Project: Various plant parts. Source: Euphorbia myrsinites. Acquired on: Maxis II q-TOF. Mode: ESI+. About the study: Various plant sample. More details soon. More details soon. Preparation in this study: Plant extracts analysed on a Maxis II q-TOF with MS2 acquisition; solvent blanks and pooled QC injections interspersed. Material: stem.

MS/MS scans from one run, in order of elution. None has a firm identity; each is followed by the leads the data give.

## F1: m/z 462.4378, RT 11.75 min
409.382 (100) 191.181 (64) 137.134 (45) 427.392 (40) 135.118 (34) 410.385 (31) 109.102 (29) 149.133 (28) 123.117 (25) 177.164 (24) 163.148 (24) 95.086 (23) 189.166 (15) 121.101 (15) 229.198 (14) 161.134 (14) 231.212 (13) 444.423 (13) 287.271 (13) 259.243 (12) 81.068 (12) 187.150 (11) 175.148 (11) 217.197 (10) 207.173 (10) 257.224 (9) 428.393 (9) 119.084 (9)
Neutral losses: H2O to 444.423. By mass alone: 163.148 C12H19+, 149.133 C11H17+, 137.134 C10H17+, 135.118 C10H15+, 109.102 C8H13+. No formula scored well. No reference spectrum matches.

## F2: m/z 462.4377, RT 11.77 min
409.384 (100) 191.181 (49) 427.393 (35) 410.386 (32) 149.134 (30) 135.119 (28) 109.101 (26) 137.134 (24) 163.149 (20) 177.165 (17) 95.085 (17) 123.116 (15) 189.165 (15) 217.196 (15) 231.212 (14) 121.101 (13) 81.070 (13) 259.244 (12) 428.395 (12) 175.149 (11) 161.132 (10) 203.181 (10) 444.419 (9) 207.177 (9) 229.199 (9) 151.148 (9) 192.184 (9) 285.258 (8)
By mass alone: 163.149 C12H19+, 149.134 C11H17+, 137.134 C10H17+. No formula scored well. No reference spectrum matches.

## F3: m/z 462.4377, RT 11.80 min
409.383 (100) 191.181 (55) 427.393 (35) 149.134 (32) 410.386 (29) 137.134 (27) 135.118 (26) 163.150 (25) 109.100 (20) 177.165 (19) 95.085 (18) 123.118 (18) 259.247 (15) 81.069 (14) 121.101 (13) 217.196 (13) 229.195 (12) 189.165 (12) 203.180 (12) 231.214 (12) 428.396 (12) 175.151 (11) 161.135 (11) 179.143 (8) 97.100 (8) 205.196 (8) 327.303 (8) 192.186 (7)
By mass alone: 149.134 C11H17+, 137.134 C10H17+, 135.118 C10H15+, 123.118 C9H15+, 121.101 C9H13+, 97.100 C7H13+. No formula scored well. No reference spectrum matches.

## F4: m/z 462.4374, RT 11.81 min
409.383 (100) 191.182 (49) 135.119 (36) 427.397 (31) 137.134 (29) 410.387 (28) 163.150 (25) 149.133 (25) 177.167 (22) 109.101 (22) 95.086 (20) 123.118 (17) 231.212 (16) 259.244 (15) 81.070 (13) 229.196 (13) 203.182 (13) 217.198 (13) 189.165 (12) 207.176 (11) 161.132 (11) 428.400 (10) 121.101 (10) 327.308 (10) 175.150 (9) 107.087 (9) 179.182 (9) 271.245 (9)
Neutral losses: H2O + NH3 to 427.397. By mass alone: 163.150 C12H19+, 149.133 C11H17+, 137.134 C10H17+, 123.118 C9H15+, 107.087 C8H11+, 95.086 C7H11+. No formula scored well. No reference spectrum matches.

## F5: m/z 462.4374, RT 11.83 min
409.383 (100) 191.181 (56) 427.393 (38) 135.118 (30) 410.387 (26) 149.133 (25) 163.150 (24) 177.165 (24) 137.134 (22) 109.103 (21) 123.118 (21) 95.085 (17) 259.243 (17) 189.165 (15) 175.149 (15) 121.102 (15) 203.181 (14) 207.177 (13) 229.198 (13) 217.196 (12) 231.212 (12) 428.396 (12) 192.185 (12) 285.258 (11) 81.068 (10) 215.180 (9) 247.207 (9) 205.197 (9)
By mass alone: 163.150 C12H19+, 149.133 C11H17+, 137.134 C10H17+, 135.118 C10H15+, 123.118 C9H15+, 121.102 C9H13+, 109.103 C8H13+. No formula scored well. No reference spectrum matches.

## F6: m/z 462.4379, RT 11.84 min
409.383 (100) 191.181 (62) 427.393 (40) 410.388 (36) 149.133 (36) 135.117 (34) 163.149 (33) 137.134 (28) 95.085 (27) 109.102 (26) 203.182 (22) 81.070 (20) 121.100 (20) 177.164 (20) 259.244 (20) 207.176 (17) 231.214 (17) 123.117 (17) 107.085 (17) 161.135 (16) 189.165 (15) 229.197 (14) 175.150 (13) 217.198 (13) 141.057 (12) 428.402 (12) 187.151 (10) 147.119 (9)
By mass alone: 163.149 C12H19+, 149.133 C11H17+, 137.134 C10H17+, 135.117 C10H15+, 123.117 C9H15+, 109.102 C8H13+. No formula scored well. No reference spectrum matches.

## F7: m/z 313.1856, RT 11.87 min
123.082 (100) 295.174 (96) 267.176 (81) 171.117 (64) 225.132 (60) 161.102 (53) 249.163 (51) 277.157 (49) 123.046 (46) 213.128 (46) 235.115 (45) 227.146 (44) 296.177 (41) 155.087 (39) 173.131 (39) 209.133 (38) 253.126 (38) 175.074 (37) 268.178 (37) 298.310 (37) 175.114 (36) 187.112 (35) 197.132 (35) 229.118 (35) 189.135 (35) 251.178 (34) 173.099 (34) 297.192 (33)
Neutral losses: H2O to 295.174. By mass alone: 123.082 C8H11O+. No formula scored well. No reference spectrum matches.

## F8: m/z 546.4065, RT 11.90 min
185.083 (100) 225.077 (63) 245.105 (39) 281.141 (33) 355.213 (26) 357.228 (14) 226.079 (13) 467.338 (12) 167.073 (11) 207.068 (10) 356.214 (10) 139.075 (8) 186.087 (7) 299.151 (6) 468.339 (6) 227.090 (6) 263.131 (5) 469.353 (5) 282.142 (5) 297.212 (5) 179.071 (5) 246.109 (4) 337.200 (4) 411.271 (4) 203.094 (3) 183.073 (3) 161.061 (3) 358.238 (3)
Best ion formula, uncertain: C29H56NO8+. A better scan would help confirm this. (p = 0.63).
Fragment ions: 139.075 C8H11O2+; 179.071 C10H11O3+; 227.090 C11H15O5+; 357.228 C19H33O6+ (loss of C10H23NO2); 467.338 C27H47O6+ (loss of C2H9NO2); 469.353 C27H49O6+ (loss of C2H7NO2)

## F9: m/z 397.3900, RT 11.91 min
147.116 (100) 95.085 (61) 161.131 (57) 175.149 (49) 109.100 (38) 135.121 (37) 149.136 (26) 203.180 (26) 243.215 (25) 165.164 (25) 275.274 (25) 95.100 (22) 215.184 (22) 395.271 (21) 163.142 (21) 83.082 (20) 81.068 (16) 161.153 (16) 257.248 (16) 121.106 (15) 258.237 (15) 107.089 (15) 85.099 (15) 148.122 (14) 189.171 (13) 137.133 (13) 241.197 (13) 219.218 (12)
By mass alone: 161.153 C9H21O2+. Ranked ion formulas (unconfirmed): C23H49N4O+ (score 0.13, explains 69%). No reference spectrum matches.

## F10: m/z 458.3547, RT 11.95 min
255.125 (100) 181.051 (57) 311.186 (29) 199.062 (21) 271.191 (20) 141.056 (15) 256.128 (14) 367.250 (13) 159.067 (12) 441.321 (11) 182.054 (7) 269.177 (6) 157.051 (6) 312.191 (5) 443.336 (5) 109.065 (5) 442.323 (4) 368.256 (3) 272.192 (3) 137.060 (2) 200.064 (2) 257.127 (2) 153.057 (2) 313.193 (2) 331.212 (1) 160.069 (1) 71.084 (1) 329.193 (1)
Best ion formula, uncertain: C27H49NNaO3+. This ion alone may not settle the call. Much of the strong signal is not assigned to this ion.

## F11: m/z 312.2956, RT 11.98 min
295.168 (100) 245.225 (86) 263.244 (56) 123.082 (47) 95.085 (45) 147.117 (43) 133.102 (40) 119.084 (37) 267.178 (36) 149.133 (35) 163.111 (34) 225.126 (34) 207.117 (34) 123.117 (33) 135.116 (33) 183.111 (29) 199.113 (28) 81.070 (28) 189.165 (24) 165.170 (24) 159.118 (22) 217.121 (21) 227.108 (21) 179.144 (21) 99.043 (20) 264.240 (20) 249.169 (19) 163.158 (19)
No formula scored well. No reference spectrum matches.

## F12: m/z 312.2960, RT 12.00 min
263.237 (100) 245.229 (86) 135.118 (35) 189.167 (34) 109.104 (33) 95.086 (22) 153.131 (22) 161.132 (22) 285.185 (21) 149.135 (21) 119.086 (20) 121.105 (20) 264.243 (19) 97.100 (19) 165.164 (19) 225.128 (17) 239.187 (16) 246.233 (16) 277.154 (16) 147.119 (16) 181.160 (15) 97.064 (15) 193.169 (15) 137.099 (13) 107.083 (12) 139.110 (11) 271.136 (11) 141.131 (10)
By mass alone: 97.100 C7H13+. No formula scored well. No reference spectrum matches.

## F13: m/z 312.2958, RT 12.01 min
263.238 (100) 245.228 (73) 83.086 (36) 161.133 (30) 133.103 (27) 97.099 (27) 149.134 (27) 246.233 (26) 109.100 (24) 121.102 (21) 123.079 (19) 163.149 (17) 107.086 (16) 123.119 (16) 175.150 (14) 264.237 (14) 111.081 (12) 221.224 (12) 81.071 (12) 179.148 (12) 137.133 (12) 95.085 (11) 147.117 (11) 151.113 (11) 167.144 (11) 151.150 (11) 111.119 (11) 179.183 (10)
By mass alone: 97.099 C7H13+, 83.086 C6H11+, 81.071 C6H9+. No formula scored well. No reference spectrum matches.

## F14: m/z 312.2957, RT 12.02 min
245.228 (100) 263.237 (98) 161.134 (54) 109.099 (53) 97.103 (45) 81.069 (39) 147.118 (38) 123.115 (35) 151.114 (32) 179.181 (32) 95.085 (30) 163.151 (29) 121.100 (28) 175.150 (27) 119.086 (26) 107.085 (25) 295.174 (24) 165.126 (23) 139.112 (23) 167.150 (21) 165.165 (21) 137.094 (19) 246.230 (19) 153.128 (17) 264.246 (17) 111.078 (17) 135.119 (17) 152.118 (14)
By mass alone: 97.103 C7H13+. No formula scored well. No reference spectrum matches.

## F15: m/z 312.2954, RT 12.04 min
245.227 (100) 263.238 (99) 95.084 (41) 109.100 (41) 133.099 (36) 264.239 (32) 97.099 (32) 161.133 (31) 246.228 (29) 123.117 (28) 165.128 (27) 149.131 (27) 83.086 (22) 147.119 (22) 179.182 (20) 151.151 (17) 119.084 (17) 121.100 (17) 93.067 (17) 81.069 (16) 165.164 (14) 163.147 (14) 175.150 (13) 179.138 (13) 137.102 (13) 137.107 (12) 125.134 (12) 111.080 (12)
By mass alone: 97.099 C7H13+, 83.086 C6H11+. No formula scored well. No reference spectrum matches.

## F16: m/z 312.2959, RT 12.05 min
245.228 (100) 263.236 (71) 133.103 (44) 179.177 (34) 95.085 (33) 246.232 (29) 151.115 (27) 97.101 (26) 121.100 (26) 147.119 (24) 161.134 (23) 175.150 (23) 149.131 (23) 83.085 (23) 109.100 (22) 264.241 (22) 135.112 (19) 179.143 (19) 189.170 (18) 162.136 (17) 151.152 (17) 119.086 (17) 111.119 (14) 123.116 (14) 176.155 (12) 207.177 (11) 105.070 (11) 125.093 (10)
By mass alone: 97.101 C7H13+, 83.085 C6H11+. No formula scored well. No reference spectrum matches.

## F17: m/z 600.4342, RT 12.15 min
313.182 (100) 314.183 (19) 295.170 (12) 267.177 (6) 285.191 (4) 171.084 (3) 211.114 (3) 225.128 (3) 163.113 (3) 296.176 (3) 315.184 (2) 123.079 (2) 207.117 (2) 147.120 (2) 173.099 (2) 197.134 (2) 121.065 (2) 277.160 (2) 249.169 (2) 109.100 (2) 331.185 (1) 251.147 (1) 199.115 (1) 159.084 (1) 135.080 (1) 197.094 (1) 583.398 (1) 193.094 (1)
Best ion formula, uncertain: C40H58NO3+. This ion alone may not settle the call. (p = 0.78).
Fragment ions: 267.177 C19H23O+; 295.170 C20H23O2+

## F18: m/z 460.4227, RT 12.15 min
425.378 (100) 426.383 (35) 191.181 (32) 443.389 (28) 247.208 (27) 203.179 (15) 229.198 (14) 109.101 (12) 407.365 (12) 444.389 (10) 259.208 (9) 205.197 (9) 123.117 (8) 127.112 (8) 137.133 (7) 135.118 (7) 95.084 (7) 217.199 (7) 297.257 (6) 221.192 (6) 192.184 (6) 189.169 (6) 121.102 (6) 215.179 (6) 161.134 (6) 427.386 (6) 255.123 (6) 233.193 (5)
By mass alone: 137.133 C10H17+, 135.118 C10H15+, 123.117 C9H15+, 121.102 C9H13+. No formula scored well. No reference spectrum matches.

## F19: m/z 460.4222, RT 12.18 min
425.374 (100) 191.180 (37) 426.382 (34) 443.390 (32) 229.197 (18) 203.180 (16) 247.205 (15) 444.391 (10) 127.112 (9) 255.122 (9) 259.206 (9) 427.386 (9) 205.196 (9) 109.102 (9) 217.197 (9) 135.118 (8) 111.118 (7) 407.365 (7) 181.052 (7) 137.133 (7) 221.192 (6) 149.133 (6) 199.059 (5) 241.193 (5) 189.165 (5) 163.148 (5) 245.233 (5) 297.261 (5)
By mass alone: 163.148 C12H19+, 149.133 C11H17+, 137.133 C10H17+, 135.118 C10H15+, 111.118 C8H15+, 109.102 C8H13+. No formula scored well. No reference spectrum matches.
